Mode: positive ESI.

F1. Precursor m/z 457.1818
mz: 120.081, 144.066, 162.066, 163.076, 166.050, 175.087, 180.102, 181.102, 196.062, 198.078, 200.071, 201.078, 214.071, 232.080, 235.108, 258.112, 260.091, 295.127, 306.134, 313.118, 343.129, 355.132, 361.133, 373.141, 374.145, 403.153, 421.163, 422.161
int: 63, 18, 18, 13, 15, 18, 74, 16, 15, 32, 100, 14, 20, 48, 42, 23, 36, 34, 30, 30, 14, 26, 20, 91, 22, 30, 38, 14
annotation: C8H10N+, C6H10NO3+, -, C10H11O2+, C8H8NO3+, C10H11N2O+, C10H14NO2+, -, C12H8N2O+•, C12H10N2O+•, -, -, C9H12NO5+, C9H14NO6+, C12H15N2O3+, C15H16NO3+, C14H14NO4+, C14H19N2O5+, C16H20NO5+, C17H17N2O4+, C18H19N2O5+, -, -, C19H21N2O6+, -, -, -, -
Call: Ion C20H29N2O10+, likely [M+H]+ of C20H28N2O10; structure open. Class: Carboxylic acids and derivatives. Confidence 0.96. tR 175 s.
Candidates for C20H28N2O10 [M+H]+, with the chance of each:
- COC(=O)C(Cc1ccccc1)NC(=O)C(CC(=O)O)NCC(=O)C(O)C(O)C(O)CO (in silico), p=17%
- COC(=O)C(Cc1ccccc1)NC(=O)C(N)CC(=O)OC(C=O)C(O)C(O)C(O)CO, p=5%
- COC(=O)C(Cc1ccccc1)NC(=O)C(N)CC(=O)OCC(=O)C(O)C(O)C(O)CO, p=3%
- none of these, p=75%

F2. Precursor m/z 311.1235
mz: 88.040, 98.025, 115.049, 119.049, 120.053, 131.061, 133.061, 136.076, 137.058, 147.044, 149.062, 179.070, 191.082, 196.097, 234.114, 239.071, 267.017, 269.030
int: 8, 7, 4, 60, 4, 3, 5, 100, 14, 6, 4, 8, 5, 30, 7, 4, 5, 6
annotation: C3H6NO2+, -, -, C8H7O+, -, -, C4H9N2O3+, C8H10NO+, -, C9H7O2+, -, C10H11O3+, C10H11N2O2+, C10H14NO3+, -, -, -, -
Call: [M+H]+ of C14H18N2O6; a weak lead is COC(=O)C(Cc1ccc(O)cc1)NC(=O)C(N)CC(=O)O or something close to it. Class: Carboxylic acids and derivatives. Confidence 0.52. tR 126 s.
Candidates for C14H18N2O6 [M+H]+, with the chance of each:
- COC(=O)C(Cc1ccc(O)cc1)NC(=O)C(N)CC(=O)O, p=34%
- none of these, p=66%

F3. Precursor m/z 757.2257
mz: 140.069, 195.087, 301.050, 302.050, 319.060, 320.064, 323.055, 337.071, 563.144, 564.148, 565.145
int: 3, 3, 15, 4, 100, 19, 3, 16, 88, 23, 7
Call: Ranked ion formulas (unconfirmed): C39H37N2O14+ (score 0.11, explains 96%); C27H41N4O21+ (score 0.10, explains 100%). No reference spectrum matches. tR 120 s.

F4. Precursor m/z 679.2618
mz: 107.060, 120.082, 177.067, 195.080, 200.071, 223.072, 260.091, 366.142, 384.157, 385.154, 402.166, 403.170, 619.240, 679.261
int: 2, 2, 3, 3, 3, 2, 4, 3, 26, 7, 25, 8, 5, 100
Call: Precursor loses C2H4O2 to 619.240. Low-mass fragments fit 107.060 C6H7N2+. No confident formula. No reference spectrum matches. tR 288 s.

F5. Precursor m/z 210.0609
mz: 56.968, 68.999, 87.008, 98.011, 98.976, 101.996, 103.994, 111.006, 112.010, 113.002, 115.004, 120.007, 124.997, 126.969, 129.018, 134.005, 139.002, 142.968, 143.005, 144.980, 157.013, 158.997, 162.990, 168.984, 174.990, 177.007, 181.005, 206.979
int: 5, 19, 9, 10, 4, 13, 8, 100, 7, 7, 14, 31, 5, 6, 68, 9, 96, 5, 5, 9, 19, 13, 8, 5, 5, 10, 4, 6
annotation: -, -, C3H3O3+, -, -, -, -, -, -, -, -, -, -, -, C5H5O4+, -, -, -, -, -, C6H5O5+, -, -, -, -, -, -, -
Call: Composition C6H12NO7+; not identified further. Another ion of the same compound would help confirm this. Confidence 0.98. tR 21 s.

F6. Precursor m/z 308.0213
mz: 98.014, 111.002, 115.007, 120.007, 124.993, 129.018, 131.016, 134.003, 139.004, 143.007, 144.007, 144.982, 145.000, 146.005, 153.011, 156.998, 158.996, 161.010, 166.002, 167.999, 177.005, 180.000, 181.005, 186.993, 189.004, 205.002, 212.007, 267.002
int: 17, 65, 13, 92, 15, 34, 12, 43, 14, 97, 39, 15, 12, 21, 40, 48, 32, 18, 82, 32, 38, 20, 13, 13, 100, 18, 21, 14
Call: Reads as calcium adduct ion (CaC9H15NO6Cl+). Confidence 0.65. tR 22 s.

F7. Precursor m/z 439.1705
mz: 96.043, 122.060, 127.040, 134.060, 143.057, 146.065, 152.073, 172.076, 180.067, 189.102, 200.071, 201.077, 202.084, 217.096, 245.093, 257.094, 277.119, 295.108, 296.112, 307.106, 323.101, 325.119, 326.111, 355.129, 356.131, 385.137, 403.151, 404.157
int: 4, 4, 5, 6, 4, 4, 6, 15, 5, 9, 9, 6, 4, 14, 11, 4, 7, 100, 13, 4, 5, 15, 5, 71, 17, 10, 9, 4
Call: Precursor loses 3 H2O to 385.137. Ranked ion formulas (unconfirmed): C20H27N2O9+ (score 0.20, explains 88%). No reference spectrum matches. tR 222 s.

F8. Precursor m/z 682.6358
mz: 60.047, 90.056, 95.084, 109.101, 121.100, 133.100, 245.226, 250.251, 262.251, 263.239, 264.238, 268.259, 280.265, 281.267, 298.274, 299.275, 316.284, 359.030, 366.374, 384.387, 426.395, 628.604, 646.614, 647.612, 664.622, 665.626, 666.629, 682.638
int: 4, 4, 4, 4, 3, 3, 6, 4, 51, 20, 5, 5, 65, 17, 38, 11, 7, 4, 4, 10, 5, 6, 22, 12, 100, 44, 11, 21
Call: Precursor loses H2O to 664.622, 2 H2O to 646.614. No confident formula. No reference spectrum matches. tR 602 s.

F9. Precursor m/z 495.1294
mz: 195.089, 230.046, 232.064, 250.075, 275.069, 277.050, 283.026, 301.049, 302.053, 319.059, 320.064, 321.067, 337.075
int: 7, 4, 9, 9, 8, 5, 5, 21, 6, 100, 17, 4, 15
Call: No confident formula. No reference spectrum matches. tR 118 s.

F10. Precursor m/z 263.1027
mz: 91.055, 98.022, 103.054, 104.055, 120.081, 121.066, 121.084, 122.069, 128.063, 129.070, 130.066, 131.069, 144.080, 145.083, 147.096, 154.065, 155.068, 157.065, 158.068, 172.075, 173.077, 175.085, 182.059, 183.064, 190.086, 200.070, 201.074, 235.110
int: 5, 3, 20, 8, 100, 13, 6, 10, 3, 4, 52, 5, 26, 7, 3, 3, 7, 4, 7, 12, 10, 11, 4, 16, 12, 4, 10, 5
annotation: C7H7+, -, C8H7+, -, C8H10N+, C8H9O+, -, -, -, C10H9+, C9H8N+, -, C10H10N+, -, -, -, -, C11H9O+, -, C11H10NO+, -, -, -, C9H11O4+, C11H12NO2+, C12H10NO2+, -, -
Call: Best ion formula, uncertain: C13H15N2O4+. Class: Carboxylic acids and derivatives. Confidence 0.69. tR 171 s.
Candidates, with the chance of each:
- O=C(O)CC1NC(=O)C(Cc2ccccc2)NC1=O as [M+H]+, p=26%
- Asp-Phe, NC(CC(=O)O)C(=O)NC(Cc1ccccc1)C(=O)O as [M+H-H2O]+, p=7%
- none of these, p=67%

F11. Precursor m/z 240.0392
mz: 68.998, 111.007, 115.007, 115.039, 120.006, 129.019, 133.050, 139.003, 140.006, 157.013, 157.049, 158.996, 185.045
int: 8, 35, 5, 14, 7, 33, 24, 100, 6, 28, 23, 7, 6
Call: Low-mass fragments fit 129.019 C5H5O4+. No confident formula. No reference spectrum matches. tR 50 s.

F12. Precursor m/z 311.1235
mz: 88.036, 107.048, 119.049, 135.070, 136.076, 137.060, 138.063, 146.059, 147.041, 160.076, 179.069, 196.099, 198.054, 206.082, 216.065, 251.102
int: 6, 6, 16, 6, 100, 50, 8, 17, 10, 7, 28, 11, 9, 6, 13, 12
annotation: -, -, C8H7O+, -, C8H10NO+, C8H9O2+, -, C9H8NO+, -, C10H10NO+, -, C13H12N2+•, C12H8NO2+, C11H12NO3+, C12H10NO3+, C12H15N2O4+
Call: [M+H]+ of C14H18N2O6; a weak lead is COC(=O)C(Cc1ccc(O)cc1)NC(=O)C(N)CC(=O)O or something close to it. Class: Carboxylic acids and derivatives. Confidence 0.52. tR 77 s.
Candidates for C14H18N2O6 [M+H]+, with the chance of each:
- COC(=O)C(Cc1ccc(O)cc1)NC(=O)C(N)CC(=O)O, p=42%
- none of these, p=58%

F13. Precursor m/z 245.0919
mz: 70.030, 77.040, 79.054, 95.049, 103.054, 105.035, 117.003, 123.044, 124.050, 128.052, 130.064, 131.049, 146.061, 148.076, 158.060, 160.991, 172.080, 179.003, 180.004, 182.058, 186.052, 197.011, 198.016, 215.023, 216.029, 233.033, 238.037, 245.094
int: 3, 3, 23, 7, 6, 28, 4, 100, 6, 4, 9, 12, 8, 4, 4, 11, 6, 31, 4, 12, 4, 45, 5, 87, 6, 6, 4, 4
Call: Best ion formula, uncertain: C13H13N2O3+. tR 214 s.

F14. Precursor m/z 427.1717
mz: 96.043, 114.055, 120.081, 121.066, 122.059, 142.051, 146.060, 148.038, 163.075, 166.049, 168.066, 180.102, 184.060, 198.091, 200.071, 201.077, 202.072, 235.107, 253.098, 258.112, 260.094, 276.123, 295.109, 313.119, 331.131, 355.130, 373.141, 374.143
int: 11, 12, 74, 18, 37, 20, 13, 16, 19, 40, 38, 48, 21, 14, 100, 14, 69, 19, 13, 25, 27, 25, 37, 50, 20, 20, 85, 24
annotation: -, C5H8NO2+, C8H10N+, -, C7H8NO+, -, C9H8NO+, C8H6NO2+, C10H11O2+, -, C8H10NO3+, C10H14NO2+, C8H10NO4+, C13H12NO+, C12H10NO2+, -, -, C12H15N2O3+, -, C15H16NO3+, C17H12N2O+•, C15H18NO4+, C17H15N2O3+, C17H17N2O4+, -, C19H19N2O5+, -, -
Call: Ion C19H27N2O9+, likely [M+H]+ of C19H26N2O9; structure open. Class: Carboxylic acids and derivatives. Confidence 0.85. tR 199 s.
Candidates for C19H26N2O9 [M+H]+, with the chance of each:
- COC(=O)C(Cc1ccccc1)NC(=O)C(CC(=O)O)NCC(=O)C(O)C(O)CO (in silico), p=8%
- COC(=O)C(Cc1ccccc1)NC(=O)C(CC(=O)O)NCC1(O)OCC(O)C1O (in silico), p=4%
- none of these, p=88%

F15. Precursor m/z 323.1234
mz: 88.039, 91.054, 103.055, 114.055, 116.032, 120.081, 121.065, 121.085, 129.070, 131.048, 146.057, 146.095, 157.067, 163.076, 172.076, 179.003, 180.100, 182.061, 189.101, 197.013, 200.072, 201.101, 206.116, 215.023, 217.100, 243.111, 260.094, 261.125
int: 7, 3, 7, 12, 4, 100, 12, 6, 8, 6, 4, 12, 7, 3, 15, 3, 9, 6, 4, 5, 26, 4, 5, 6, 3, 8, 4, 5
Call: Low-mass fragments fit 129.070 C10H9+, 121.065 C8H9O+, 120.081 C8H10N+, 114.055 C5H8NO2+, 88.039 C3H6NO2+. Commonly read as 120.081 (phenylalanine immonium), though other structures fit. No confident formula. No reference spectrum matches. tR 231 s.

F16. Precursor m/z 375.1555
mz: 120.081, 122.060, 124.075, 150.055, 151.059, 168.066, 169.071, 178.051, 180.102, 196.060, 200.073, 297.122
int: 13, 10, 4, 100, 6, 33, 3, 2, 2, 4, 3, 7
annotation: C8H10N+, C7H8NO+, -, C8H8NO2+, -, C8H10NO3+, -, -, -, C9H10NO4+, -, C17H17N2O3+
Call: Best ion formula, uncertain: C19H23N2O6+. Class: Carboxylic acids and derivatives. Confidence 0.73. tR 274 s.

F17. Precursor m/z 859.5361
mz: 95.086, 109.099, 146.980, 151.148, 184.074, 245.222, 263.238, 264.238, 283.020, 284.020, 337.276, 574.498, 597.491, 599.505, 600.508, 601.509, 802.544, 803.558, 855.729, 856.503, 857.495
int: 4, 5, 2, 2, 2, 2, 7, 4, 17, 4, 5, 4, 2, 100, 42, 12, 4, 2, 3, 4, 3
annotation: C7H11+, -, -, -, -, -, C18H31O+, -, -, -, -, -, -, C39H67O4+, -, -, -, -, -, -, -
Call: A weak lead: PI 36:4, C45H79O13P, [M+H]+. Confidence 0.60. tR 526 s.

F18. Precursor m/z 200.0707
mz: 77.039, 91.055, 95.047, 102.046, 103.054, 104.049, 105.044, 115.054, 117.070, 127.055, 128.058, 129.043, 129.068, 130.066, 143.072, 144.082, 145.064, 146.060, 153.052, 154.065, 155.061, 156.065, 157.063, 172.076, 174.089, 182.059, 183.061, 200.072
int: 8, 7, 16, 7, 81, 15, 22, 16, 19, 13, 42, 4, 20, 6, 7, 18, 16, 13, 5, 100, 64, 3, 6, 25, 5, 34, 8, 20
annotation: C6H5+, -, -, -, C8H7+, C7H6N+, -, C9H7+, C9H9+, -, -, -, -, -, -, -, C10H9O+, C9H8NO+, -, C11H8N+, -, -, -, C11H10NO+, -, C12H8NO+, -, C12H10NO2+ precursor
Call: Tentatively 1-(2-phenylethenyl)pyrrole-2,5-dione, O=C1C=CC(=O)N1C=Cc1ccccc1 (C12H9NO2, [M+H]+). Confidence 0.56. tR 173 s.
Candidates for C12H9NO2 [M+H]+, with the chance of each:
- 1-(2-phenylethenyl)pyrrole-2,5-dione, O=C1C=CC(=O)N1C=Cc1ccccc1, p=56%
- 1-(7-bicyclo[4.2.0]octa-1,3,5-trienyl)pyrrole-2,5-dione, O=C1C=CC(=O)N1C1Cc2ccccc21, p=10%
- none of these, p=34%

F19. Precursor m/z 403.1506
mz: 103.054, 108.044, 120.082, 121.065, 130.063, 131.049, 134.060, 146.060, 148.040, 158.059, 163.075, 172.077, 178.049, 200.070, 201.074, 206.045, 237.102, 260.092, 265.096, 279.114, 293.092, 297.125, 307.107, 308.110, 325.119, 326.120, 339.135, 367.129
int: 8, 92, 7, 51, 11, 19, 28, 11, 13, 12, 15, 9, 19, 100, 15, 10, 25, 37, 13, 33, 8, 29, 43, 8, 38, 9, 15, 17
annotation: C8H7+, C6H6NO+, -, C8H9O+, -, C9H7O+, C8H8NO+, C9H8NO+, -, C10H8NO+, C10H11O2+, -, C9H8NO3+, C12H10NO2+, -, C10H8NO4+, C15H13N2O+, C14H14NO4+, C16H13N2O2+, C17H15N2O2+, C17H13N2O3+, -, C18H15N2O3+, -, C18H17N2O4+, -, C19H19N2O4+, C20H19N2O5+
Call: Best ion formula, uncertain: C20H23N2O7+. Confidence 0.51. tR 271 s.

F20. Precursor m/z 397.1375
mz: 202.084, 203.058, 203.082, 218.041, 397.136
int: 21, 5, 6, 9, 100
annotation: C10H13NNaO2+, C12H8N2Na+, -, C9H9NNaO4+, C19H22N2NaO6+ precursor
Call: Best ion formula, uncertain: C19H22N2NaO6+. Another ion of the same compound would help confirm this. Confidence 0.72. tR 273 s.

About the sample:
Source given for the study: food metagenome
Acquired on: maXis
Method: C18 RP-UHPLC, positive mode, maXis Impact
Extract: ethanol
Dataset: GFOP - Food - Plate8 normalLQ
Accession: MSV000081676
